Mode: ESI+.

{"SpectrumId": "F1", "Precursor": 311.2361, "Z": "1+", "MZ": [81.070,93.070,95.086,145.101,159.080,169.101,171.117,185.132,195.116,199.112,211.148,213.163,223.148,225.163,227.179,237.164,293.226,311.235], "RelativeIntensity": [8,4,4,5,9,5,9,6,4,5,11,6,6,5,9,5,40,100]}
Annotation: Tentatively the lipid FA 22:6 (C22H32O2, [M+H-H2O]+). (p = 0.52). Retention 439 s.
Annotated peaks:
- 81.070 = C6H9+
- 93.070 = C7H9+
- 95.086 = C7H11+
- 145.101 = C11H13+
- 159.080 = C11H11O+
- 169.101 = C13H13+
- 171.117 = C13H15+
- 185.132 = C14H17+
- 195.116 = C15H15+
- 199.112 = C14H15O+
- 211.148 = C16H19+
- 213.163 = C16H21+ (C6H10O lost)
- 223.148 = C17H19+ (C5H12O lost)
- 225.163 = C17H21+ (C5H10O lost)
- 227.179 = C17H23+ (C5H8O lost)
- 237.164 = C18H21+ (C4H10O lost)
- 293.226 = C22H29+ (H2O lost)
- 311.235 = C22H31O+ precursor

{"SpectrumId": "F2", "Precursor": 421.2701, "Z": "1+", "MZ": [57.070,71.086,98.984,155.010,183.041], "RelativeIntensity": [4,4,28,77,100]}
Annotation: Ion formula probably C21H42O6P+. (p = 0.58). Retention 437 s.
Annotated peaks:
- 71.086 = C5H11+
- 98.984 = H4O4P+
- 155.010 = C3H8O5P+
- 183.041 = C5H12O5P+

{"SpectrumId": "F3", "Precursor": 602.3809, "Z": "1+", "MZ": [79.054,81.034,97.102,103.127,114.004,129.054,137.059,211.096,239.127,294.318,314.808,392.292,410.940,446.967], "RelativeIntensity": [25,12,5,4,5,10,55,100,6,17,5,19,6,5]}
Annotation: Likely the lipid PE 26:3 (C31H56NO8P, [M+H]+). (p = 0.85). Retention 437 s.
Annotated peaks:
- 79.054 = C6H7+
- 81.034 = C5H5O+
- 97.102 = C7H13+
- 129.054 = C6H9O3+
- 137.059 = C8H9O2+
- 211.096 = C11H15O4+
- 239.127 = C13H19O4+
- 392.292 = C20H43NO4P+

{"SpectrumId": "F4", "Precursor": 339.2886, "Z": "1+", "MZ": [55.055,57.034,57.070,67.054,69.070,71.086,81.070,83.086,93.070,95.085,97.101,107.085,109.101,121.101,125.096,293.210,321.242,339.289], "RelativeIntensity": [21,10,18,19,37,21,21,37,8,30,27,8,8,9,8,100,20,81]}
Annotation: Ion formula C21H39O3+; adduct and structure open. (p = 0.92). Retention 439 s.
Annotated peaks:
- 55.055 = C4H7+
- 57.034 = C3H5O+
- 57.070 = C4H9+
- 67.054 = C5H7+
- 69.070 = C5H9+
- 71.086 = C5H11+
- 81.070 = C6H9+
- 83.086 = C6H11+
- 93.070 = C7H9+
- 95.085 = C7H11+
- 97.101 = C7H13+
- 107.085 = C8H11+
- 109.101 = C8H13+
- 121.101 = C9H13+
- 125.096 = C8H13O+
- 339.289 = C21H39O3+ precursor

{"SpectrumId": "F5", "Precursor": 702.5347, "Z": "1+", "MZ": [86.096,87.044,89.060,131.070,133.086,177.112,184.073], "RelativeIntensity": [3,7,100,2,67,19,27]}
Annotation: C35H76NO12+; most likely C35H72O12 as [M+NH4]+. No structure assigned. (p = 0.84). Retention 438 s.
Candidates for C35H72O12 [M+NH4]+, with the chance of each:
- 0.46 CCCCCCCCCCCCCOCCOCCOCCOCCOCCOCCOCCOCCOCCOCCOCCO
- 0.04 CC(C)CCCCCCCCCCOCCOCCOCCOCCOCCOCCOCCOCCOCCOCCOCCO
- 0.50 not listed
Annotated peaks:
- 87.044 = C4H7O2+
- 89.060 = C4H9O2+
- 133.086 = C6H13O3+
- 177.112 = C8H17O4+
- 184.073 = C9H12O4+•

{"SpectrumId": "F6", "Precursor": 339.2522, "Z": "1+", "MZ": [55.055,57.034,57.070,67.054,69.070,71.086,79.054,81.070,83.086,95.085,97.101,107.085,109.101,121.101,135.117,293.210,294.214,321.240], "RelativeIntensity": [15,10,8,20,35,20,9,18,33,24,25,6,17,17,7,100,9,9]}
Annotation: Tentatively the lipid FA 18:3;O2 ethyl ester (C20H34O4, [M+H]+). (p = 0.56). Retention 438 s.
Annotated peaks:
- 55.055 = C4H7+
- 57.034 = C3H5O+
- 57.070 = C4H9+
- 67.054 = C5H7+
- 69.070 = C5H9+
- 71.086 = C5H11+
- 79.054 = C6H7+
- 81.070 = C6H9+
- 83.086 = C6H11+
- 95.085 = C7H11+
- 97.101 = C7H13+
- 107.085 = C8H11+
- 109.101 = C8H13+
- 121.101 = C9H13+
- 135.117 = C10H15+
- 293.210 = C18H29O3+ (C2H6O lost)

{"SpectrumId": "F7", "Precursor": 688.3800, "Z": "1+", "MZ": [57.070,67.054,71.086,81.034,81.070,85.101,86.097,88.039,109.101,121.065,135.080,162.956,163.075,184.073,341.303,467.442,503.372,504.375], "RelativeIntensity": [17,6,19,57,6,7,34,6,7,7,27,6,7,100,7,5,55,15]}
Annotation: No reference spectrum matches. Candidate ion formulas, none certain: C39H55NNaO8+ (score 0.08, explains 89%). Fragments with one fitting formula: 135.080 C9H11O+, 121.065 C8H9O+, 109.101 C8H13+, 88.039 C3H6NO2+, 86.097 C5H12N+, 85.101 C6H13+, 81.070 C6H9+, 81.034 C5H5O+, 71.086 C5H11+, 67.054 C5H7+, 57.070 C4H9+. Retention 435 s.

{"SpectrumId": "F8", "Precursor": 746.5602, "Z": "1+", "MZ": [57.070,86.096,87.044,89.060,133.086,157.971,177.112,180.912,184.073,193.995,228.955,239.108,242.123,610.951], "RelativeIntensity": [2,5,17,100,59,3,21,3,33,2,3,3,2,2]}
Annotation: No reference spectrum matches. Formula: undetermined. Fragments with one fitting formula: 133.086 C6H13O3+, 89.060 C4H9O2+, 87.044 C4H7O2+, 86.096 C5H12N+. Possible markers: 133.086 (polyethylene glycol unit), 89.060 (polyethylene glycol unit). Retention 436 s.

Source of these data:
Organism: Mus musculus
Instrument: Q Exactive
Preparation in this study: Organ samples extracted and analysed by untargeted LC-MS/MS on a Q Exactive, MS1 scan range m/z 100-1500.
Run details: sex: female; material: lung
Dataset: ABX 3D Mouse Plates 22-28
MassIVE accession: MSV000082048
